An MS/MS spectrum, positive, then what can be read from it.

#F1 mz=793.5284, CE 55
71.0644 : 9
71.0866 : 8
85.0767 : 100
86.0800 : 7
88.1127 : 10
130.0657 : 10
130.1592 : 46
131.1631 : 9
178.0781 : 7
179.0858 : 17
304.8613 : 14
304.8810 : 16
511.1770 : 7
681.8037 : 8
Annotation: Fragments with one fitting formula: 130.1592 C8H20N+, 130.0657 C9H8N+, 88.1127 C5H14N+, 85.0767 C4H9N2+. Observed at 12.7 min.

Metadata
Species: Bacteroides thetaiotaomicron
Instrument: Thermo Q-Exactive HF
Study design: Stable isotope-resolved metabolomics of polyamine biosynthesis by gut microbes. Fecal microbes from healthy humans and mice, and single Bacteroides strains, were incubated anaerobically with 13C-labelled inulin. Human and mouse microbiomes are compared.
Sample: time: 24 h; material: microbial cells; method: Fmoc-derivatization-LC-HRMS; strain: ATCC 29148; treatment: 13C-labelled inulin tracer
Study: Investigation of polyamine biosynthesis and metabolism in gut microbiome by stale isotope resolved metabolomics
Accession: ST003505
